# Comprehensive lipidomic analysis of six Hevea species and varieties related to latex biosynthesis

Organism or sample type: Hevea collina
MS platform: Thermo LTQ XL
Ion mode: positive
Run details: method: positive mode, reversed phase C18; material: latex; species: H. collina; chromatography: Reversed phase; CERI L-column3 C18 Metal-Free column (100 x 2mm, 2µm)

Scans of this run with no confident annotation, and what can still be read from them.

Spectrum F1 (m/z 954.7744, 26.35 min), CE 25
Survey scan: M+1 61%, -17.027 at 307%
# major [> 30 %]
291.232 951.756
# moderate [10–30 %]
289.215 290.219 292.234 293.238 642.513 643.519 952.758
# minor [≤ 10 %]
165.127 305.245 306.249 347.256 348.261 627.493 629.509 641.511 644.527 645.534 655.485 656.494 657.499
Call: Ion formula probably C59H104NO8+. This ion alone may not settle the call.

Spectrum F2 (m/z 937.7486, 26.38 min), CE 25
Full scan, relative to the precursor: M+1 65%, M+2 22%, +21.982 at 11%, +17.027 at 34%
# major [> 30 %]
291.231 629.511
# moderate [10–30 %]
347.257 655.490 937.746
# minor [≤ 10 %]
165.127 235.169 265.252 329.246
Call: Likely formula C59H100O8 ([M+H]+, ion C59H101O8+). Likely class: Glycerolipids.
Peaks: 937.746 precursor; 655.490 C41H67O6+; 629.511 C40H69O5+; 347.257 C22H35O3+; 291.231 C19H31O2+

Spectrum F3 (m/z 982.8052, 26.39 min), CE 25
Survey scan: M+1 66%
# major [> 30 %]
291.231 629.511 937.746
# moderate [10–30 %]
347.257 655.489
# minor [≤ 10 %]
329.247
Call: Likely formula C61H104O8 ([M+NH4]+, ion C61H108NO8+). Likely class: Glycerolipids.
Peaks: 937.746 C59H101O8+ (C2H7N lost); 655.489 C41H67O6+; 629.511 C40H69O5+; 347.257 C22H35O3+; 291.231 C19H31O2+

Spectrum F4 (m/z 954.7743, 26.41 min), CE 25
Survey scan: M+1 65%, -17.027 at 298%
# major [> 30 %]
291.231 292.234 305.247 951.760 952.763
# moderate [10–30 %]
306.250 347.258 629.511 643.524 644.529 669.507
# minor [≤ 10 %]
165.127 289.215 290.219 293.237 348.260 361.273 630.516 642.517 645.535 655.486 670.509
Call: Likely formula C59H100O8 ([M+NH4]+, ion C59H104NO8+).
Peaks: 669.507 C42H69O6+; 643.524 C41H71O5+; 629.511 C40H69O5+; 361.273 C23H37O3+; 305.247 C20H33O2+; 291.231 C19H31O2+; 289.215 C19H29O2+

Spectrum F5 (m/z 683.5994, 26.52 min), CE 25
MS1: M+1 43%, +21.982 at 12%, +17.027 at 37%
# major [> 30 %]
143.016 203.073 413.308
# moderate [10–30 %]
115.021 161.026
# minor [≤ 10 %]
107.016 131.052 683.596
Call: Tentatively octadecyl 3-(3-octadecoxy-3-oxopropyl)sulfanylpropanoate, CCCCCCCCCCCCCCCCCCOC(=O)CCSCCC(=O)OCCCCCCCCCCCCCCCCCC or a related isomer (C42H82O4S, [M+H]+).
Peaks: 683.596 precursor; 203.073 C9H15O3S+; 161.026 C6H9O3S+; 143.016 C6H7O2S+; 131.052 C6H11OS+; 115.021 C5H7OS+
Possible structures for C42H82O4S [M+H]+ (probability): octadecyl 3-(3-octadecoxy-3-oxopropyl)sulfanylpropanoate, CCCCCCCCCCCCCCCCCCOC(=O)CCSCCC(=O)OCCCCCCCCCCCCCCCCCC, p=60%; something else, p=40%

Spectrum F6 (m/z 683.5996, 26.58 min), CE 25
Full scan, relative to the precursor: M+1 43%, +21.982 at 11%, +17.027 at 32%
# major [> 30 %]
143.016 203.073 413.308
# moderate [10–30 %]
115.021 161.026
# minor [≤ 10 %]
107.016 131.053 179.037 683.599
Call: Tentatively octadecyl 3-(3-octadecoxy-3-oxopropyl)sulfanylpropanoate, CCCCCCCCCCCCCCCCCCOC(=O)CCSCCC(=O)OCCCCCCCCCCCCCCCCCC or a related isomer (C42H82O4S, [M+H]+).
Peaks: 683.599 precursor; 203.073 C9H15O3S+; 161.026 C6H9O3S+; 143.016 C6H7O2S+; 115.021 C5H7OS+
Possible structures for C42H82O4S [M+H]+ (probability): octadecyl 3-(3-octadecoxy-3-oxopropyl)sulfanylpropanoate, CCCCCCCCCCCCCCCCCCOC(=O)CCSCCC(=O)OCCCCCCCCCCCCCCCCCC, p=60%; something else, p=40%

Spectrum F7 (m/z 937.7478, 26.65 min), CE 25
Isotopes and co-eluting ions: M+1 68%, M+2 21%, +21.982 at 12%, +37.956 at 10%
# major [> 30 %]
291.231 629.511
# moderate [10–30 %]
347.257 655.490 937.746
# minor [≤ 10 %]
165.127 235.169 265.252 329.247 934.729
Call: Likely formula C59H100O8 ([M+H]+, ion C59H101O8+). Likely class: Glycerolipids.
Peaks: 655.490 C41H67O6+; 629.511 C40H69O5+; 347.257 C22H35O3+; 291.231 C19H31O2+

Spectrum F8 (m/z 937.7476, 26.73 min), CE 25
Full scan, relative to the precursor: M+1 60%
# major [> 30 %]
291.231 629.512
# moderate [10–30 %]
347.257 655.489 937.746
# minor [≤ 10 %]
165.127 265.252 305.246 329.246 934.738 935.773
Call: Likely formula C59H100O8 ([M+H]+, ion C59H101O8+). Likely class: Glycerolipids.
Peaks: 937.746 precursor; 655.489 C41H67O6+; 629.512 C40H69O5+; 347.257 C22H35O3+; 291.231 C19H31O2+

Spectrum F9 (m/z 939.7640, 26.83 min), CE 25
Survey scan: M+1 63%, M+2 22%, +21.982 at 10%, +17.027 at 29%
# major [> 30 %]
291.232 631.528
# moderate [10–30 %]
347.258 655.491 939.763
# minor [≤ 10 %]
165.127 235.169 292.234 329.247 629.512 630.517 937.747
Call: Ion formula probably C59H103O8+.

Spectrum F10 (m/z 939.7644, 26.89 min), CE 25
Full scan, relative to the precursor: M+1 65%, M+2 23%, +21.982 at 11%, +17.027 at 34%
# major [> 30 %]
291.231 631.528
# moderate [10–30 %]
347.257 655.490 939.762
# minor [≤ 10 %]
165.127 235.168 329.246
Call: Ion formula probably C59H103O8+.
Peaks: 939.762 precursor; 655.490 C41H67O6+; 631.528 C40H71O5+; 347.257 C22H35O3+; 291.231 C19H31O2+

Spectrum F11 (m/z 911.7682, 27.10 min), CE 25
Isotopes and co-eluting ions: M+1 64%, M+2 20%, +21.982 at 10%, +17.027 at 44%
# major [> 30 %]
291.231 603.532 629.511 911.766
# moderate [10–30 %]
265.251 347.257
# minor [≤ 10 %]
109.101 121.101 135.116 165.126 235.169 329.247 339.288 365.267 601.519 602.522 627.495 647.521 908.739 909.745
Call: Ion formula probably C58H103O7+.
Peaks: 911.766 precursor; 629.511 C40H69O5+; 603.532 C39H71O4+; 347.257 C22H35O3+; 339.288 C21H39O3+; 291.231 C19H31O2+; 265.251 C18H33O+

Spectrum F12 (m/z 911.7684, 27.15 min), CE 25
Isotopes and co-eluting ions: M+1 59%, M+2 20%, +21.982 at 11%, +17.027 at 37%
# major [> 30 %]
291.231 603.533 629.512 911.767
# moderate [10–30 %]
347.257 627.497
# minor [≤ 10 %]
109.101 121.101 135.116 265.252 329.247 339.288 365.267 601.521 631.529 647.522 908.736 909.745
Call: Ion formula probably C58H103O7+.
Peaks: 911.767 precursor; 629.512 C40H69O5+; 627.497 C40H67O5+; 603.533 C39H71O4+; 347.257 C22H35O3+; 339.288 C21H39O3+; 329.247 C22H33O2+; 291.231 C19H31O2+; 265.252 C18H33O+

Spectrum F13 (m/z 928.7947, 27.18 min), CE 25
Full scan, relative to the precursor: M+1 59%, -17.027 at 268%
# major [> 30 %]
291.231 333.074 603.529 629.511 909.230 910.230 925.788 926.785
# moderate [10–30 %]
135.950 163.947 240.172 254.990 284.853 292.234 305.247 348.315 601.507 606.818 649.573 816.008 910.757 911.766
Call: Ion formula probably C58H106NO7+. This ion alone may not settle the call.

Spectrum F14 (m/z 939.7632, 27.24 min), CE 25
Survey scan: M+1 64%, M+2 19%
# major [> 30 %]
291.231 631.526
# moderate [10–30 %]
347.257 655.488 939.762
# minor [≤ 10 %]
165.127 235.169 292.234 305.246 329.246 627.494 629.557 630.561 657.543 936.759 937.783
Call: Ion formula probably C59H103O8+.
Peaks: 939.762 precursor; 655.488 C41H67O6+; 631.526 C40H71O5+; 347.257 C22H35O3+; 291.231 C19H31O2+

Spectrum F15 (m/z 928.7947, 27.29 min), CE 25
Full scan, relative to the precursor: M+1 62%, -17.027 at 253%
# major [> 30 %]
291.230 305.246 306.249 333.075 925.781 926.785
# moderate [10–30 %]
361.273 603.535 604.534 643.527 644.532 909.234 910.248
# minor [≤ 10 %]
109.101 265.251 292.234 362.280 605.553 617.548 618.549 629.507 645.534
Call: Ion formula probably C58H106NO7+. This ion alone may not settle the call.

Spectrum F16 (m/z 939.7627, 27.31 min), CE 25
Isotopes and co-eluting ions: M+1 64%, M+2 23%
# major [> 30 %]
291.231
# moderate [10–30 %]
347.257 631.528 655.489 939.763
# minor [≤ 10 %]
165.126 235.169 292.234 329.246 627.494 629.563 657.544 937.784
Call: Ion formula probably C59H103O8+.
Peaks: 939.763 precursor; 655.489 C41H67O6+; 631.528 C40H71O5+; 347.257 C22H35O3+; 291.231 C19H31O2+

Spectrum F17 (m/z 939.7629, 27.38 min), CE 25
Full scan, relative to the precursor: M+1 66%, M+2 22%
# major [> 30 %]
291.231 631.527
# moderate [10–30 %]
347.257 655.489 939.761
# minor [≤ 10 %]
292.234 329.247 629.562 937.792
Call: Ion formula probably C59H103O8+.
Peaks: 939.761 precursor; 655.489 C41H67O6+; 631.527 C40H71O5+; 347.257 C22H35O3+; 291.231 C19H31O2+

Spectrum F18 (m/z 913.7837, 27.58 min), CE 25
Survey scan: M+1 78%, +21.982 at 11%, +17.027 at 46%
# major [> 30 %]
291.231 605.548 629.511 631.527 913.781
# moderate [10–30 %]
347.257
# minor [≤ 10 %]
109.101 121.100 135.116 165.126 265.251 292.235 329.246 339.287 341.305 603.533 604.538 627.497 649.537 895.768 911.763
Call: Likely formula C58H104O7 ([M+H]+, ion C58H105O7+).
Peaks: 913.781 precursor; 631.527 C40H71O5+; 629.511 C40H69O5+; 605.548 C39H73O4+; 603.533 C39H71O4+; 347.257 C22H35O3+; 329.246 C22H33O2+; 291.231 C19H31O2+; 265.251 C18H33O+
Possible structures for C58H104O7 [M+H]+ (probability): CCCCCCCCC=CCCCCCCCC(=O)OC(COC(=O)CCCCCCCCCCCCCCCCC)COC(=O)CCCCCCCCc1oc(CCCCC)cc1C (in silico), p=15%; something else, p=85%

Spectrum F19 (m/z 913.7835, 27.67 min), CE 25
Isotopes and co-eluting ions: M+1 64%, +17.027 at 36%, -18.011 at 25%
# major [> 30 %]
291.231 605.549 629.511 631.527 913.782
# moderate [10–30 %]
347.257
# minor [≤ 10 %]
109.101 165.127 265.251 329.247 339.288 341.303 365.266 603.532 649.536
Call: Likely formula C58H104O7 ([M+H]+, ion C58H105O7+).
Peaks: 913.782 precursor; 631.527 C40H71O5+; 629.511 C40H69O5+; 605.549 C39H73O4+; 347.257 C22H35O3+; 329.247 C22H33O2+; 291.231 C19H31O2+; 265.251 C18H33O+
Possible structures for C58H104O7 [M+H]+ (probability): CCCCCCCCC=CCCCCCCCC(=O)OC(COC(=O)CCCCCCCCCCCCCCCCC)COC(=O)CCCCCCCCc1oc(CCCCC)cc1C (in silico), p=15%; something else, p=85%

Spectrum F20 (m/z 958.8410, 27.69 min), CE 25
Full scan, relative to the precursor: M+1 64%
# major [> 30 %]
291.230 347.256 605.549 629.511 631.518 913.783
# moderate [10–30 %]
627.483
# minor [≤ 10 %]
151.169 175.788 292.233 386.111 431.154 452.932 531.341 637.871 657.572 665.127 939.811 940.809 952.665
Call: Ion formula probably C60H112NO7+.
Peaks: 913.783 C58H105O7+ (C2H7N lost); 629.511 C40H69O5+; 605.549 C39H73O4+; 347.256 C22H35O3+; 291.230 C19H31O2+

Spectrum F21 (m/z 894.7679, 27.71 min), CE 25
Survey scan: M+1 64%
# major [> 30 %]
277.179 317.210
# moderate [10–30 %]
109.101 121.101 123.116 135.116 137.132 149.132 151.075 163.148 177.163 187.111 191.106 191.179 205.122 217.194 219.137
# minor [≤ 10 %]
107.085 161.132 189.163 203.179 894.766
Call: Unassigned.

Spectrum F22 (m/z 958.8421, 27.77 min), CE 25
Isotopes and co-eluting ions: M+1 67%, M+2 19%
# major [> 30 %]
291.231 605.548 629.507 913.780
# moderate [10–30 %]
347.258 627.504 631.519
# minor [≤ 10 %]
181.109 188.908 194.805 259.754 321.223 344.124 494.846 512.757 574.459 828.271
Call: Ion formula probably C60H112NO7+.
Peaks: 913.780 C58H105O7+ (C2H7N lost); 605.548 C39H73O4+; 347.258 C25H33N+•; 291.231 C19H31O2+
